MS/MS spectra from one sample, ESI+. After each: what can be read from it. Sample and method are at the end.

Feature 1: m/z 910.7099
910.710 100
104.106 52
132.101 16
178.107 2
Tentative composition C56H96NO8+. Observed at 1363 s.
Peak formulas, by exact mass: 910.710: C56H96NO8+ (precursor); 178.107: C7H16NO4+; 132.101: C6H14NO2+; 104.106: C5H14NO+

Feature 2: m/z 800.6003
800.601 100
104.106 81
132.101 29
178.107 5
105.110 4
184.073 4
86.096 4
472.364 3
Tentative composition C48H82NO8+. Observed at 1327 s.
Peak formulas, by exact mass: 800.601: C48H82NO8+ (precursor); 178.107: C7H16NO4+; 132.101: C6H14NO2+; 104.106: C5H14NO+; 86.096: C5H12N+

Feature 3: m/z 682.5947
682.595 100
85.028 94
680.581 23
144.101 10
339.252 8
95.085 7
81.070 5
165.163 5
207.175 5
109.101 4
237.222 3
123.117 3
By mass alone: 95.085 C7H11+, 85.028 C4H5O2+, 81.070 C6H9+. Formula candidates: C41H80NO6+ 0.49. Observed at 1380 s.

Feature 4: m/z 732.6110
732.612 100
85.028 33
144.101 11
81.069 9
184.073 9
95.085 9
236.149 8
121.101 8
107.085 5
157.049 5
Formula candidates: C45H82NO6+ 0.61. Assuming C45H82NO6+: assigned ions: 236.149 C10H22NO5+, 157.049 C7H9O4+, 121.101 C9H13+, 107.085 C8H11+, 95.085 C7H11+, 85.028 C4H5O2+, 81.069 C6H9+. Observed at 1394 s.

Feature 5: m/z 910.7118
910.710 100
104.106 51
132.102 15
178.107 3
Tentative composition C56H96NO8+. Observed at 1378 s.
Peak formulas, by exact mass: 910.710: C56H96NO8+ (precursor); 178.107: C7H16NO4+; 132.102: C6H14NO2+; 104.106: C5H14NO+

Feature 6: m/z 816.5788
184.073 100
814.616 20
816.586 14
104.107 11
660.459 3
Tentative composition C44H83NO10P+. A better scan would help confirm this. Observed at 1376 s.
Peak formulas, by exact mass: 104.107: C5H14NO+

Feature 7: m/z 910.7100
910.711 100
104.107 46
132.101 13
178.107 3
Tentative composition C56H96NO8+. Observed at 1392 s.
Peak formulas, by exact mass: 910.711: C56H96NO8+ (precursor); 178.107: C7H16NO4+; 132.101: C6H14NO2+; 104.107: C5H14NO+

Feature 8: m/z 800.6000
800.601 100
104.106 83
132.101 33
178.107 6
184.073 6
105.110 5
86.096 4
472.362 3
Tentative composition C48H82NO8+. Observed at 1330 s.
Peak formulas, by exact mass: 800.601: C48H82NO8+ (precursor); 472.362: C26H50NO6+; 178.107: C7H16NO4+; 132.101: C6H14NO2+; 104.106: C5H14NO+; 86.096: C5H12N+

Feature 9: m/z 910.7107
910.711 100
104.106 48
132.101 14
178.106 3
Tentative composition C56H96NO8+. Observed at 1349 s.
Peak formulas, by exact mass: 910.711: C56H96NO8+ (precursor); 178.106: C7H16NO4+; 132.101: C6H14NO2+; 104.106: C5H14NO+

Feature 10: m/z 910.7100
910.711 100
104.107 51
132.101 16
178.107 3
Tentative composition C56H96NO8+. Observed at 1380 s.
Peak formulas, by exact mass: 910.711: C56H96NO8+ (precursor); 178.107: C7H16NO4+; 132.101: C6H14NO2+; 104.107: C5H14NO+

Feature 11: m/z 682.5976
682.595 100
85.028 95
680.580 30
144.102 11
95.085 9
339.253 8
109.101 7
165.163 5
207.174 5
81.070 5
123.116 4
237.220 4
Formula candidates: C41H80NO6+ 0.89. Assuming C41H80NO6+: fragment formulas: 339.253 C20H35O4+, 237.220 C16H29O+, 207.174 C14H23O+, 165.163 C12H21+, 123.116 C9H15+, 109.101 C8H13+, 95.085 C7H11+, 85.028 C4H5O2+, 81.070 C6H9+. Observed at 1379 s.

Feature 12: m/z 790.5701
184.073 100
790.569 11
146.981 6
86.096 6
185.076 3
Tentative composition C44H82NNaO7P+. Likely class: Glycerophospholipids. Observed at 1396 s.
Peak formulas, by exact mass: 790.569: C44H82NNaO7P+ (precursor); 146.981: C2H5NaO4P+; 86.096: C5H12N+

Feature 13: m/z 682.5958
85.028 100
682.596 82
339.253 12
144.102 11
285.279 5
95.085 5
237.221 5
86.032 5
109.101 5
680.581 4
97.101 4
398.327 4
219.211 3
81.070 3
Formula candidates: C41H80NO6+ 0.76. Assuming C41H80NO6+: peaks explained: 339.253 C20H35O4+, 285.279 C18H37O2+, 237.221 C16H29O+, 109.101 C8H13+, 95.085 C7H11+, 85.028 C4H5O2+. Observed at 1394 s.

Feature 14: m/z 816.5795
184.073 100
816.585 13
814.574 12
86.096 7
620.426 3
Tentative composition C44H83NO10P+. A better scan would help confirm this. Observed at 1391 s.
Peak formulas, by exact mass: 86.096: C5H12N+

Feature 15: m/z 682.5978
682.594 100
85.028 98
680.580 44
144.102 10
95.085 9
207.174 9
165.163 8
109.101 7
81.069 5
Formula candidates: C41H80NO6+ 0.89. Assuming C41H80NO6+: main product ions: 207.174 C14H23O+, 165.163 C12H21+, 109.101 C8H13+, 95.085 C7H11+, 85.028 C4H5O2+, 81.069 C6H9+. Observed at 1376 s.

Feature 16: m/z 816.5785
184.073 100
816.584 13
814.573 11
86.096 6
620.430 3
Tentative composition C44H83NO10P+. A better scan would help confirm this. Observed at 1390 s.
Peak formulas, by exact mass: 86.096: C5H12N+

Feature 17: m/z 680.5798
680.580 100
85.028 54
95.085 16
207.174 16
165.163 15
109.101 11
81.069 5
Formula candidates: C41H78NO6+ 0.71. Assuming C41H78NO6+: assigned ions: 207.174 C14H23O+, 165.163 C12H21+, 109.101 C8H13+, 95.085 C7H11+, 85.028 C4H5O2+, 81.069 C6H9+. Observed at 1355 s.

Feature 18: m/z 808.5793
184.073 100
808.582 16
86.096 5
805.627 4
Tentative composition C46H83NO8P+. Observed at 1352 s.
Peak formulas, by exact mass: 808.582: C46H83NO8P+ (precursor); 86.096: C5H12N+

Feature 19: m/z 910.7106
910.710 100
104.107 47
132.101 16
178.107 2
Tentative composition C56H96NO8+. Observed at 1347 s.
Peak formulas, by exact mass: 910.710: C56H96NO8+ (precursor); 178.107: C7H16NO4+; 132.101: C6H14NO2+; 104.107: C5H14NO+

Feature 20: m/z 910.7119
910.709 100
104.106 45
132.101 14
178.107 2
Tentative composition C56H96NO8+. Observed at 1362 s.
Peak formulas, by exact mass: 910.709: C56H96NO8+ (precursor); 178.107: C7H16NO4+; 132.101: C6H14NO2+; 104.106: C5H14NO+

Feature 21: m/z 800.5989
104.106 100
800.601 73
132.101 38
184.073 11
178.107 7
Tentative composition C48H82NO8+. Observed at 1342 s.
Peak formulas, by exact mass: 800.601: C48H82NO8+ (precursor); 178.107: C7H16NO4+; 132.101: C6H14NO2+; 104.106: C5H14NO+

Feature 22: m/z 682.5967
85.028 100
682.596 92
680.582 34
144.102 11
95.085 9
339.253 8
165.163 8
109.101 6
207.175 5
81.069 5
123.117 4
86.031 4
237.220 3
Formula candidates: C41H80NO6+ 0.86. Assuming C41H80NO6+: fragments: 339.253 C20H35O4+, 207.175 C14H23O+, 165.163 C12H21+, 123.117 C9H15+, 109.101 C8H13+, 95.085 C7H11+, 85.028 C4H5O2+, 81.069 C6H9+. Observed at 1378 s.

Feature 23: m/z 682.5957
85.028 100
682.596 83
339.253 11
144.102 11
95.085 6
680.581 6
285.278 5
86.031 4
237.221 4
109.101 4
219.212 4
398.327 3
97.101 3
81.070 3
Formula candidates: C41H80NO6+ 0.77. Assuming C41H80NO6+: fragments: 339.253 C20H35O4+, 285.278 C18H37O2+, 95.085 C7H11+, 85.028 C4H5O2+. Observed at 1392 s.

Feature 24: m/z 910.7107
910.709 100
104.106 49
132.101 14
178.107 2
Tentative composition C56H96NO8+. Observed at 1334 s.
Peak formulas, by exact mass: 910.709: C56H96NO8+ (precursor); 178.107: C7H16NO4+; 132.101: C6H14NO2+; 104.106: C5H14NO+

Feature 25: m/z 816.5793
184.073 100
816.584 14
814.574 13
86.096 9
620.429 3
Tentative composition C44H83NO10P+. A better scan would help confirm this. Observed at 1386 s.
Peak formulas, by exact mass: 86.096: C5H12N+

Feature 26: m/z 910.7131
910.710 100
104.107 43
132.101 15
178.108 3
Tentative composition C56H96NO8+. Observed at 1394 s.
Peak formulas, by exact mass: 910.710: C56H96NO8+ (precursor); 178.108: C7H16NO4+; 132.101: C6H14NO2+; 104.107: C5H14NO+

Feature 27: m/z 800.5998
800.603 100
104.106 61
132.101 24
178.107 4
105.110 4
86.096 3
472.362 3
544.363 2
Tentative composition C48H82NO8+. Observed at 1315 s.
Peak formulas, by exact mass: 800.603: C48H82NO8+ (precursor); 472.362: C26H50NO6+; 178.107: C7H16NO4+; 132.101: C6H14NO2+; 104.106: C5H14NO+; 86.096: C5H12N+

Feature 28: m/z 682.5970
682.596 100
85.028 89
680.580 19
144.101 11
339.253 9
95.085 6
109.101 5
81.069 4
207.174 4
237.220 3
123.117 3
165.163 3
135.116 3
Formula candidates: C41H80NO6+ 0.90. Assuming C41H80NO6+: fragments: 339.253 C20H35O4+, 109.101 C8H13+, 95.085 C7H11+, 85.028 C4H5O2+, 81.069 C6H9+. Observed at 1381 s.

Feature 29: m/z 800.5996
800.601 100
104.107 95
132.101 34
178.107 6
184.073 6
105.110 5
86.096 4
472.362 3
Tentative composition C48H82NO8+. Observed at 1331 s.
Peak formulas, by exact mass: 800.601: C48H82NO8+ (precursor); 178.107: C7H16NO4+; 132.101: C6H14NO2+; 104.107: C5H14NO+; 86.096: C5H12N+

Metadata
Organism: Orbicella faveolata
MS platform: impact II
Preparation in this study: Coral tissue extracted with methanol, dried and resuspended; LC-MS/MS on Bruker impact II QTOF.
Health: healthy (SCTLD absent)
Setting: ECA
Material: coral tissue extract
Time: Fall
Treatment: amoxicillin
Data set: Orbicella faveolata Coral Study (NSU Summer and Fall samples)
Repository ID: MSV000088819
